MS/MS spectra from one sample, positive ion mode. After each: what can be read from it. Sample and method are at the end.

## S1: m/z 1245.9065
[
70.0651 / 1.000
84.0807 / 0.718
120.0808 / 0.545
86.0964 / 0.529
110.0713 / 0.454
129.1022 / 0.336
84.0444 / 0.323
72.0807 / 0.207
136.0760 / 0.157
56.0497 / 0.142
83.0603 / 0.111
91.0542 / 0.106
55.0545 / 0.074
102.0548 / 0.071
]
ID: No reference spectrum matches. No formula scored well. By mass alone: 136.0760 C8H10NO+, 129.1022 C6H13N2O+, 110.0713 C5H8N3+, 102.0548 C4H8NO2+, 91.0542 C7H7+, 86.0964 C5H12N+, 84.0807 C5H10N+, 84.0444 C4H6NO+, 83.0603 C4H7N2+, 72.0807 C4H10N+, 70.0651 C4H8N+, 56.0497 C3H6N+, 55.0545 C4H7+. Often a marker: 136.0760 (tyrosine immonium), 110.0713 (histidine immonium), 86.0964 (leucine or isoleucine immonium); isomers are possible. RT = 5.1 min

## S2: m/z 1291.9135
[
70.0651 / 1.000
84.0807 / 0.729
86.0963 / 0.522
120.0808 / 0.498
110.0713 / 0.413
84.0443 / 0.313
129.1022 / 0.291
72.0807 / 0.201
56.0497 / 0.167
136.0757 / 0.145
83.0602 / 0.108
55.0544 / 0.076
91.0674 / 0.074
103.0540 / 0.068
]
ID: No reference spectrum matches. No formula scored well. By mass alone: 136.0757 C8H10NO+, 129.1022 C6H13N2O+, 110.0713 C5H8N3+, 103.0540 C8H7+, 86.0963 C5H12N+, 84.0807 C5H10N+, 84.0443 C4H6NO+, 83.0602 C4H7N2+, 72.0807 C4H10N+, 70.0651 C4H8N+, 56.0497 C3H6N+, 55.0544 C4H7+. Often a marker: 110.0713 (histidine immonium), 86.0963 (leucine or isoleucine immonium), 84.0807 (lysine or pipecolate immonium); isomers are possible. RT = 5.1 min

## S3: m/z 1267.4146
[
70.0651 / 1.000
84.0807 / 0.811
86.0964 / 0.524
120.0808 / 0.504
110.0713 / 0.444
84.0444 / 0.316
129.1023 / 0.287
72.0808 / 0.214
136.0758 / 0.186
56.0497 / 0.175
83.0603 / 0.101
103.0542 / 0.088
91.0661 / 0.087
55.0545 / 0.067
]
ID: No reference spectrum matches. No formula scored well. By mass alone: 136.0758 C8H10NO+, 129.1023 C6H13N2O+, 110.0713 C5H8N3+, 103.0542 C8H7+, 86.0964 C5H12N+, 84.0807 C5H10N+, 84.0444 C4H6NO+, 83.0603 C4H7N2+, 72.0808 C4H10N+, 70.0651 C4H8N+, 56.0497 C3H6N+, 55.0545 C4H7+. Often a marker: 136.0758 (tyrosine immonium), 110.0713 (histidine immonium), 86.0964 (leucine or isoleucine immonium); isomers are possible. RT = 5.1 min

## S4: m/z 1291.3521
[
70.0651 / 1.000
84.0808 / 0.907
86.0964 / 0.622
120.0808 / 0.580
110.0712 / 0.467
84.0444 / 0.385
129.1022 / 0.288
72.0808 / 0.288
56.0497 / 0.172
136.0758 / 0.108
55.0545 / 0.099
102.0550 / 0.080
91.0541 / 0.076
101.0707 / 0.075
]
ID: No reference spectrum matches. No formula scored well. By mass alone: 136.0758 C8H10NO+, 129.1022 C6H13N2O+, 110.0712 C5H8N3+, 102.0550 C4H8NO2+, 101.0707 C4H9N2O+, 91.0541 C7H7+, 86.0964 C5H12N+, 84.0808 C5H10N+, 84.0444 C4H6NO+, 72.0808 C4H10N+, 70.0651 C4H8N+, 56.0497 C3H6N+, 55.0545 C4H7+. Often a marker: 110.0712 (histidine immonium), 86.0964 (leucine or isoleucine immonium), 84.0808 (lysine or pipecolate immonium); isomers are possible. RT = 5.1 min

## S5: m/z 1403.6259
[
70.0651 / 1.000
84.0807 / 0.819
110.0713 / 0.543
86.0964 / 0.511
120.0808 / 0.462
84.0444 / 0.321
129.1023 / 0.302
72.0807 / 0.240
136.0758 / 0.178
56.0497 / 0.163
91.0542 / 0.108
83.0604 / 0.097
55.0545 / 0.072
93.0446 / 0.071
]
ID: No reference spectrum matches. No formula scored well. By mass alone: 136.0758 C8H10NO+, 129.1023 C6H13N2O+, 110.0713 C5H8N3+, 93.0446 C5H5N2+, 91.0542 C7H7+, 86.0964 C5H12N+, 84.0807 C5H10N+, 84.0444 C4H6NO+, 83.0604 C4H7N2+, 72.0807 C4H10N+, 70.0651 C4H8N+, 56.0497 C3H6N+, 55.0545 C4H7+. Often a marker: 136.0758 (tyrosine immonium), 110.0713 (histidine immonium), 86.0964 (leucine or isoleucine immonium); isomers are possible. RT = 5.1 min

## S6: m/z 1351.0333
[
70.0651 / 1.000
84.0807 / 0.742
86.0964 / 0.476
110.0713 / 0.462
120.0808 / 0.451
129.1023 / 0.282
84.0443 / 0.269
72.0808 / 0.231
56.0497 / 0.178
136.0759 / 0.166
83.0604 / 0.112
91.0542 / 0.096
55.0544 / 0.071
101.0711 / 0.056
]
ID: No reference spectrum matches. No formula scored well. By mass alone: 136.0759 C8H10NO+, 129.1023 C6H13N2O+, 110.0713 C5H8N3+, 101.0711 C4H9N2O+, 91.0542 C7H7+, 86.0964 C5H12N+, 84.0807 C5H10N+, 84.0443 C4H6NO+, 83.0604 C4H7N2+, 72.0808 C4H10N+, 70.0651 C4H8N+, 56.0497 C3H6N+, 55.0544 C4H7+. Often a marker: 136.0759 (tyrosine immonium), 110.0713 (histidine immonium), 86.0964 (leucine or isoleucine immonium); isomers are possible. RT = 5.1 min

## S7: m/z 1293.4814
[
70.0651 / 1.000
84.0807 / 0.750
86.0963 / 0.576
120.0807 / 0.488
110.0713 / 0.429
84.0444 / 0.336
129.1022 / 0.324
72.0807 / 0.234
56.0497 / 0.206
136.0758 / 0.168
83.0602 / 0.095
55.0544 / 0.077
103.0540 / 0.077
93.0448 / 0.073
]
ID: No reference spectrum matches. No formula scored well. By mass alone: 136.0758 C8H10NO+, 129.1022 C6H13N2O+, 110.0713 C5H8N3+, 103.0540 C8H7+, 93.0448 C5H5N2+, 86.0963 C5H12N+, 84.0807 C5H10N+, 84.0444 C4H6NO+, 83.0602 C4H7N2+, 72.0807 C4H10N+, 70.0651 C4H8N+, 56.0497 C3H6N+, 55.0544 C4H7+. Often a marker: 136.0758 (tyrosine immonium), 110.0713 (histidine immonium), 86.0963 (leucine or isoleucine immonium); isomers are possible. RT = 5.1 min

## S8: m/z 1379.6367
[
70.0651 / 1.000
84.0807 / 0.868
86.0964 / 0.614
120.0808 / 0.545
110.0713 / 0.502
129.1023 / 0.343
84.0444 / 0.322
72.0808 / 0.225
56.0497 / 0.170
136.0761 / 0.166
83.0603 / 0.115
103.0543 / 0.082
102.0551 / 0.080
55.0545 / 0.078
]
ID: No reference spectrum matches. No formula scored well. By mass alone: 136.0761 C8H10NO+, 129.1023 C6H13N2O+, 110.0713 C5H8N3+, 103.0543 C8H7+, 102.0551 C4H8NO2+, 86.0964 C5H12N+, 84.0807 C5H10N+, 84.0444 C4H6NO+, 83.0603 C4H7N2+, 72.0808 C4H10N+, 70.0651 C4H8N+, 56.0497 C3H6N+, 55.0545 C4H7+. Often a marker: 136.0761 (tyrosine immonium), 110.0713 (histidine immonium), 86.0964 (leucine or isoleucine immonium); isomers are possible. RT = 5.1 min

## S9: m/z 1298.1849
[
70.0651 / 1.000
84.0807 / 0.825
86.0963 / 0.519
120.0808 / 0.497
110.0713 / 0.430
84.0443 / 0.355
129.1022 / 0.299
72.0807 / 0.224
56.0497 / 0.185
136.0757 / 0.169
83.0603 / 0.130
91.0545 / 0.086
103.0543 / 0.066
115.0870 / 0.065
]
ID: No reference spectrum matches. No formula scored well. By mass alone: 136.0757 C8H10NO+, 129.1022 C6H13N2O+, 115.0870 C5H11N2O+, 110.0713 C5H8N3+, 103.0543 C8H7+, 91.0545 C7H7+, 86.0963 C5H12N+, 84.0807 C5H10N+, 84.0443 C4H6NO+, 83.0603 C4H7N2+, 72.0807 C4H10N+, 70.0651 C4H8N+, 56.0497 C3H6N+. Often a marker: 136.0757 (tyrosine immonium), 110.0713 (histidine immonium), 86.0963 (leucine or isoleucine immonium); isomers are possible. RT = 5.0 min

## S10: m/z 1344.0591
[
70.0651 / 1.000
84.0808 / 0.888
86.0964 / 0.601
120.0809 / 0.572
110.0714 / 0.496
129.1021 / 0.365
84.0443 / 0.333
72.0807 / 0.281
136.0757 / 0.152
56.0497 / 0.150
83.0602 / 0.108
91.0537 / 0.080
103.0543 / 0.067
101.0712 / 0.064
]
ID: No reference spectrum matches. No formula scored well. By mass alone: 136.0757 C8H10NO+, 129.1021 C6H13N2O+, 110.0714 C5H8N3+, 103.0543 C8H7+, 101.0712 C4H9N2O+, 91.0537 C7H7+, 86.0964 C5H12N+, 84.0808 C5H10N+, 84.0443 C4H6NO+, 83.0602 C4H7N2+, 72.0807 C4H10N+, 70.0651 C4H8N+, 56.0497 C3H6N+. Often a marker: 136.0757 (tyrosine immonium), 110.0714 (histidine immonium), 86.0964 (leucine or isoleucine immonium); isomers are possible. RT = 5.0 min

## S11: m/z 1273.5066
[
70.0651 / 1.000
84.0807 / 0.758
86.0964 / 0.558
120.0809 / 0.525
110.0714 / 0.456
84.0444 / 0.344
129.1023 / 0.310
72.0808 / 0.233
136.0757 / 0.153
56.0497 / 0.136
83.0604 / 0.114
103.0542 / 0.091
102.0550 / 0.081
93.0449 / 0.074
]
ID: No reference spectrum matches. No formula scored well. By mass alone: 136.0757 C8H10NO+, 129.1023 C6H13N2O+, 110.0714 C5H8N3+, 103.0542 C8H7+, 102.0550 C4H8NO2+, 93.0449 C5H5N2+, 86.0964 C5H12N+, 84.0807 C5H10N+, 84.0444 C4H6NO+, 83.0604 C4H7N2+, 72.0808 C4H10N+, 70.0651 C4H8N+, 56.0497 C3H6N+. Often a marker: 136.0757 (tyrosine immonium), 110.0714 (histidine immonium), 86.0964 (leucine or isoleucine immonium); isomers are possible. RT = 5.1 min

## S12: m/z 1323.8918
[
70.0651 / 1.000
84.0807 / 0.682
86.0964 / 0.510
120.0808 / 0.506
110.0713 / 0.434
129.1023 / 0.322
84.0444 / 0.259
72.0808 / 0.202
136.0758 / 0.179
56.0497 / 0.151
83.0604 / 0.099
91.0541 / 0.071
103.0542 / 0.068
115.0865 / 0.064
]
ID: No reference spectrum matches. No formula scored well. By mass alone: 136.0758 C8H10NO+, 129.1023 C6H13N2O+, 115.0865 C5H11N2O+, 110.0713 C5H8N3+, 103.0542 C8H7+, 91.0541 C7H7+, 86.0964 C5H12N+, 84.0807 C5H10N+, 84.0444 C4H6NO+, 83.0604 C4H7N2+, 72.0808 C4H10N+, 70.0651 C4H8N+, 56.0497 C3H6N+. Often a marker: 136.0758 (tyrosine immonium), 110.0713 (histidine immonium), 86.0964 (leucine or isoleucine immonium); isomers are possible. RT = 5.1 min

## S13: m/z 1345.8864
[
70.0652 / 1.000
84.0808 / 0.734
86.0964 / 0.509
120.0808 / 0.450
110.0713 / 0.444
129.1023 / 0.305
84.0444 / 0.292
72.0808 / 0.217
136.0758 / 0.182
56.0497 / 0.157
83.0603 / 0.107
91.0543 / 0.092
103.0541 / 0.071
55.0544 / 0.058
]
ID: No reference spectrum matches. No formula scored well. By mass alone: 136.0758 C8H10NO+, 129.1023 C6H13N2O+, 110.0713 C5H8N3+, 103.0541 C8H7+, 91.0543 C7H7+, 86.0964 C5H12N+, 84.0808 C5H10N+, 84.0444 C4H6NO+, 83.0603 C4H7N2+, 72.0808 C4H10N+, 70.0652 C4H8N+, 56.0497 C3H6N+, 55.0544 C4H7+. Often a marker: 136.0758 (tyrosine immonium), 110.0713 (histidine immonium), 86.0964 (leucine or isoleucine immonium); isomers are possible. RT = 5.1 min

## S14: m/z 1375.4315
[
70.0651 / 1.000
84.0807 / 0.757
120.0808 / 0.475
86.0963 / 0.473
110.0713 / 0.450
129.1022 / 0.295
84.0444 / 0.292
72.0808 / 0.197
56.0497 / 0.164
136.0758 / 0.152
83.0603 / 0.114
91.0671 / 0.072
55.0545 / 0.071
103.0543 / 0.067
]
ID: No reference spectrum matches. No formula scored well. By mass alone: 136.0758 C8H10NO+, 129.1022 C6H13N2O+, 110.0713 C5H8N3+, 103.0543 C8H7+, 86.0963 C5H12N+, 84.0807 C5H10N+, 84.0444 C4H6NO+, 83.0603 C4H7N2+, 72.0808 C4H10N+, 70.0651 C4H8N+, 56.0497 C3H6N+, 55.0545 C4H7+. Often a marker: 136.0758 (tyrosine immonium), 110.0713 (histidine immonium), 86.0963 (leucine or isoleucine immonium); isomers are possible. RT = 5.1 min

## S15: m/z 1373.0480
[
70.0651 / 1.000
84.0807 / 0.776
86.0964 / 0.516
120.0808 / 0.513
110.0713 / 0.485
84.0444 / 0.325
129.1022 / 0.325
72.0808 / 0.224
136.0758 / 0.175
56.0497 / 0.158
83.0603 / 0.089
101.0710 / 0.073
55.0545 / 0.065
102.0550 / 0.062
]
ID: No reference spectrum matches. No formula scored well. By mass alone: 136.0758 C8H10NO+, 129.1022 C6H13N2O+, 110.0713 C5H8N3+, 102.0550 C4H8NO2+, 101.0710 C4H9N2O+, 86.0964 C5H12N+, 84.0807 C5H10N+, 84.0444 C4H6NO+, 83.0603 C4H7N2+, 72.0808 C4H10N+, 70.0651 C4H8N+, 56.0497 C3H6N+, 55.0545 C4H7+. Often a marker: 136.0758 (tyrosine immonium), 110.0713 (histidine immonium), 86.0964 (leucine or isoleucine immonium); isomers are possible. RT = 5.1 min

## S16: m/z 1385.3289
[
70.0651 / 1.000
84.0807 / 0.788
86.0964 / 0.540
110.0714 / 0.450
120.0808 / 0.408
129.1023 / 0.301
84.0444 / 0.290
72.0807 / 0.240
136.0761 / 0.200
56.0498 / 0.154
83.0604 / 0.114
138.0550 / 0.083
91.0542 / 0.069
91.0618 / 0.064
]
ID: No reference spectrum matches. No formula scored well. By mass alone: 138.0550 C7H8NO2+, 136.0761 C8H10NO+, 129.1023 C6H13N2O+, 110.0714 C5H8N3+, 91.0542 C7H7+, 86.0964 C5H12N+, 84.0807 C5H10N+, 84.0444 C4H6NO+, 83.0604 C4H7N2+, 72.0807 C4H10N+, 70.0651 C4H8N+, 56.0498 C3H6N+. Often a marker: 136.0761 (tyrosine immonium), 110.0714 (histidine immonium), 86.0964 (leucine or isoleucine immonium); isomers are possible. RT = 5.1 min

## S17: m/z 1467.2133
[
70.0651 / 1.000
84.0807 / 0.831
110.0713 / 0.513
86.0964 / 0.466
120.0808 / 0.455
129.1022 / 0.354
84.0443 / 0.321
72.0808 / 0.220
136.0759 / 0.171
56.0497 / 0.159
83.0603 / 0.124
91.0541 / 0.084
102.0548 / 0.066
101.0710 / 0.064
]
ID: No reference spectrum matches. No formula scored well. By mass alone: 136.0759 C8H10NO+, 129.1022 C6H13N2O+, 110.0713 C5H8N3+, 102.0548 C4H8NO2+, 101.0710 C4H9N2O+, 91.0541 C7H7+, 86.0964 C5H12N+, 84.0807 C5H10N+, 84.0443 C4H6NO+, 83.0603 C4H7N2+, 72.0808 C4H10N+, 70.0651 C4H8N+, 56.0497 C3H6N+. Often a marker: 136.0759 (tyrosine immonium), 110.0713 (histidine immonium), 86.0964 (leucine or isoleucine immonium); isomers are possible. RT = 5.0 min

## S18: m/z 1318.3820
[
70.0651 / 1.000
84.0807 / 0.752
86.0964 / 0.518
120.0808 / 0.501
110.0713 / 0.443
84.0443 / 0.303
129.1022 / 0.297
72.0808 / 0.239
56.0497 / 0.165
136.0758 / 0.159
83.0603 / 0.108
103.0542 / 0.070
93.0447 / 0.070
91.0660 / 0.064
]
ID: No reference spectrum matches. No formula scored well. By mass alone: 136.0758 C8H10NO+, 129.1022 C6H13N2O+, 110.0713 C5H8N3+, 103.0542 C8H7+, 93.0447 C5H5N2+, 86.0964 C5H12N+, 84.0807 C5H10N+, 84.0443 C4H6NO+, 83.0603 C4H7N2+, 72.0808 C4H10N+, 70.0651 C4H8N+, 56.0497 C3H6N+. Often a marker: 136.0758 (tyrosine immonium), 110.0713 (histidine immonium), 86.0964 (leucine or isoleucine immonium); isomers are possible. RT = 5.1 min

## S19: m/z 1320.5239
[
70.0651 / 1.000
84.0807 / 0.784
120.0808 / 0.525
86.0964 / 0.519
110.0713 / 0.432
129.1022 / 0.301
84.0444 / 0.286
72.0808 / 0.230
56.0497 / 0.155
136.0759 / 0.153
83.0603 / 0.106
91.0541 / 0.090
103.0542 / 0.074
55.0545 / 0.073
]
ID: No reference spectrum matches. No formula scored well. By mass alone: 136.0759 C8H10NO+, 129.1022 C6H13N2O+, 110.0713 C5H8N3+, 103.0542 C8H7+, 91.0541 C7H7+, 86.0964 C5H12N+, 84.0807 C5H10N+, 84.0444 C4H6NO+, 83.0603 C4H7N2+, 72.0808 C4H10N+, 70.0651 C4H8N+, 56.0497 C3H6N+, 55.0545 C4H7+. Often a marker: 136.0759 (tyrosine immonium), 110.0713 (histidine immonium), 86.0964 (leucine or isoleucine immonium); isomers are possible. RT = 5.1 min

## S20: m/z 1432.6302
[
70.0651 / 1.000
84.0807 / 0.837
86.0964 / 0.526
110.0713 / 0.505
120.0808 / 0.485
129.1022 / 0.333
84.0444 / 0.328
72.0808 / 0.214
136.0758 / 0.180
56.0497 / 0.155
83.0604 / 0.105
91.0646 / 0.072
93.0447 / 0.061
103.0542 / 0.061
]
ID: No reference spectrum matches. No formula scored well. By mass alone: 136.0758 C8H10NO+, 129.1022 C6H13N2O+, 110.0713 C5H8N3+, 103.0542 C8H7+, 93.0447 C5H5N2+, 86.0964 C5H12N+, 84.0807 C5H10N+, 84.0444 C4H6NO+, 83.0604 C4H7N2+, 72.0808 C4H10N+, 70.0651 C4H8N+, 56.0497 C3H6N+. Often a marker: 136.0758 (tyrosine immonium), 110.0713 (histidine immonium), 86.0964 (leucine or isoleucine immonium); isomers are possible. RT = 5.1 min

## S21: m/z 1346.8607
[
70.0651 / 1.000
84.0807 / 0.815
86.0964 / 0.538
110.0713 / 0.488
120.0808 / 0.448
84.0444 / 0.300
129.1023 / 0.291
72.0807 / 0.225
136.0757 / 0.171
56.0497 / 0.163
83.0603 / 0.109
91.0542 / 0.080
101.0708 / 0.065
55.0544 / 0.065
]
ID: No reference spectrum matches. No formula scored well. By mass alone: 136.0757 C8H10NO+, 129.1023 C6H13N2O+, 110.0713 C5H8N3+, 101.0708 C4H9N2O+, 91.0542 C7H7+, 86.0964 C5H12N+, 84.0807 C5H10N+, 84.0444 C4H6NO+, 83.0603 C4H7N2+, 72.0807 C4H10N+, 70.0651 C4H8N+, 56.0497 C3H6N+, 55.0544 C4H7+. Often a marker: 136.0757 (tyrosine immonium), 110.0713 (histidine immonium), 86.0964 (leucine or isoleucine immonium); isomers are possible. RT = 5.1 min

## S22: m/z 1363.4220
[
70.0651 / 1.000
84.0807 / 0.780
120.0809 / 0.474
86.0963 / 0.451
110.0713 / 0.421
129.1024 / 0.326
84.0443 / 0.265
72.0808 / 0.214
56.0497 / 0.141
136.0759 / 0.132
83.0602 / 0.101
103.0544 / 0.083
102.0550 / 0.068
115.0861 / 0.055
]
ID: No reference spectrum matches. No formula scored well. By mass alone: 136.0759 C8H10NO+, 129.1024 C6H13N2O+, 115.0861 C5H11N2O+, 110.0713 C5H8N3+, 103.0544 C8H7+, 102.0550 C4H8NO2+, 86.0963 C5H12N+, 84.0807 C5H10N+, 84.0443 C4H6NO+, 83.0602 C4H7N2+, 72.0808 C4H10N+, 70.0651 C4H8N+, 56.0497 C3H6N+. Often a marker: 110.0713 (histidine immonium), 86.0963 (leucine or isoleucine immonium), 84.0807 (lysine or pipecolate immonium); isomers are possible. RT = 5.0 min

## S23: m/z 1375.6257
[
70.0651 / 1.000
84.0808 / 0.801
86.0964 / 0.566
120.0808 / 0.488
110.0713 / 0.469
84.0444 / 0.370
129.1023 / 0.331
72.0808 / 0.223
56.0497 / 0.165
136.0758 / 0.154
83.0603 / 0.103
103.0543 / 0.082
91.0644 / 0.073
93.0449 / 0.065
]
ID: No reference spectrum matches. No formula scored well. By mass alone: 136.0758 C8H10NO+, 129.1023 C6H13N2O+, 110.0713 C5H8N3+, 103.0543 C8H7+, 93.0449 C5H5N2+, 86.0964 C5H12N+, 84.0808 C5H10N+, 84.0444 C4H6NO+, 83.0603 C4H7N2+, 72.0808 C4H10N+, 70.0651 C4H8N+, 56.0497 C3H6N+. Often a marker: 136.0758 (tyrosine immonium), 110.0713 (histidine immonium), 86.0964 (leucine or isoleucine immonium); isomers are possible. RT = 5.0 min

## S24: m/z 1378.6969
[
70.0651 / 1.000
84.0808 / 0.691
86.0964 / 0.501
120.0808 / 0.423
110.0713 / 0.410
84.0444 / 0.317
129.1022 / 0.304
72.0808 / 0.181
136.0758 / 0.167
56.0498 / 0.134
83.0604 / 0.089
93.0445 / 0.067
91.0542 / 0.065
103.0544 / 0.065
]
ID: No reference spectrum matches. No formula scored well. By mass alone: 136.0758 C8H10NO+, 129.1022 C6H13N2O+, 110.0713 C5H8N3+, 103.0544 C8H7+, 93.0445 C5H5N2+, 91.0542 C7H7+, 86.0964 C5H12N+, 84.0808 C5H10N+, 84.0444 C4H6NO+, 83.0604 C4H7N2+, 72.0808 C4H10N+, 70.0651 C4H8N+, 56.0498 C3H6N+. Often a marker: 136.0758 (tyrosine immonium), 110.0713 (histidine immonium), 86.0964 (leucine or isoleucine immonium); isomers are possible. RT = 5.1 min

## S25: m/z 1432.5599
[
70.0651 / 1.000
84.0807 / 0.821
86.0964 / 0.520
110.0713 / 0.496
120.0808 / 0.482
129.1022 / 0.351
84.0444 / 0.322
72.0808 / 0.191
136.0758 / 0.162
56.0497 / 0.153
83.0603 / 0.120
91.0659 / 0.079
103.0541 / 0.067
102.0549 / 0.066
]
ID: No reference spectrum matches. No formula scored well. By mass alone: 136.0758 C8H10NO+, 129.1022 C6H13N2O+, 110.0713 C5H8N3+, 103.0541 C8H7+, 102.0549 C4H8NO2+, 86.0964 C5H12N+, 84.0807 C5H10N+, 84.0444 C4H6NO+, 83.0603 C4H7N2+, 72.0808 C4H10N+, 70.0651 C4H8N+, 56.0497 C3H6N+. Often a marker: 136.0758 (tyrosine immonium), 110.0713 (histidine immonium), 86.0964 (leucine or isoleucine immonium); isomers are possible. RT = 5.1 min

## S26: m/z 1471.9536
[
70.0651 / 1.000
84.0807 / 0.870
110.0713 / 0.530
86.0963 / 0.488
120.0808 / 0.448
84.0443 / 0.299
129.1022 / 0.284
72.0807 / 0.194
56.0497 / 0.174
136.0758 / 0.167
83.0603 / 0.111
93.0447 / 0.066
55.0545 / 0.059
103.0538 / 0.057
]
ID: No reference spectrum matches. No formula scored well. By mass alone: 136.0758 C8H10NO+, 129.1022 C6H13N2O+, 110.0713 C5H8N3+, 103.0538 C8H7+, 93.0447 C5H5N2+, 86.0963 C5H12N+, 84.0807 C5H10N+, 84.0443 C4H6NO+, 83.0603 C4H7N2+, 72.0807 C4H10N+, 70.0651 C4H8N+, 56.0497 C3H6N+, 55.0545 C4H7+. Often a marker: 136.0758 (tyrosine immonium), 110.0713 (histidine immonium), 86.0963 (leucine or isoleucine immonium); isomers are possible. RT = 5.1 min

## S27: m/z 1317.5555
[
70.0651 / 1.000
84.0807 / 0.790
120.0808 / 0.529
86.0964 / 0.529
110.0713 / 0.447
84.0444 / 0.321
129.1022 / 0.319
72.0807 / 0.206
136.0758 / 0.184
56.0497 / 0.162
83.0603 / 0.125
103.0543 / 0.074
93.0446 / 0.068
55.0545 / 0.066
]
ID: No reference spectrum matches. No formula scored well. By mass alone: 136.0758 C8H10NO+, 129.1022 C6H13N2O+, 110.0713 C5H8N3+, 103.0543 C8H7+, 93.0446 C5H5N2+, 86.0964 C5H12N+, 84.0807 C5H10N+, 84.0444 C4H6NO+, 83.0603 C4H7N2+, 72.0807 C4H10N+, 70.0651 C4H8N+, 56.0497 C3H6N+, 55.0545 C4H7+. Often a marker: 136.0758 (tyrosine immonium), 110.0713 (histidine immonium), 86.0964 (leucine or isoleucine immonium); isomers are possible. RT = 5.0 min

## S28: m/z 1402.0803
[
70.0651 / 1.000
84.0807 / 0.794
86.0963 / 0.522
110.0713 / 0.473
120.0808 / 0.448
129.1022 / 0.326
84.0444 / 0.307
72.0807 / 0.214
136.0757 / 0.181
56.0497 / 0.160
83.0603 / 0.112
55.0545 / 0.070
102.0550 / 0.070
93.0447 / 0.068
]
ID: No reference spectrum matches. No formula scored well. By mass alone: 136.0757 C8H10NO+, 129.1022 C6H13N2O+, 110.0713 C5H8N3+, 102.0550 C4H8NO2+, 93.0447 C5H5N2+, 86.0963 C5H12N+, 84.0807 C5H10N+, 84.0444 C4H6NO+, 83.0603 C4H7N2+, 72.0807 C4H10N+, 70.0651 C4H8N+, 56.0497 C3H6N+, 55.0545 C4H7+. Often a marker: 136.0757 (tyrosine immonium), 110.0713 (histidine immonium), 86.0963 (leucine or isoleucine immonium); isomers are possible. RT = 5.1 min

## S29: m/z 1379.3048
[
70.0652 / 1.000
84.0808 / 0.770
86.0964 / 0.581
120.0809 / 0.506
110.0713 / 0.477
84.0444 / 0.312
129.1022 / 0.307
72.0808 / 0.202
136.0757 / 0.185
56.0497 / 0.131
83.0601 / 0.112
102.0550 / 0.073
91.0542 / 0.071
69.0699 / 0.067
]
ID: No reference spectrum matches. No formula scored well. By mass alone: 136.0757 C8H10NO+, 129.1022 C6H13N2O+, 110.0713 C5H8N3+, 102.0550 C4H8NO2+, 91.0542 C7H7+, 86.0964 C5H12N+, 84.0808 C5H10N+, 84.0444 C4H6NO+, 83.0601 C4H7N2+, 72.0808 C4H10N+, 70.0652 C4H8N+, 69.0699 C5H9+, 56.0497 C3H6N+. Often a marker: 136.0757 (tyrosine immonium), 110.0713 (histidine immonium), 86.0964 (leucine or isoleucine immonium); isomers are possible. RT = 5.0 min

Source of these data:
Sample origin: Mus musculus
MS platform: Q Exactive
Sample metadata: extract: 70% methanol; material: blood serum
Study: BAAT knockout mouse metabolome
Repository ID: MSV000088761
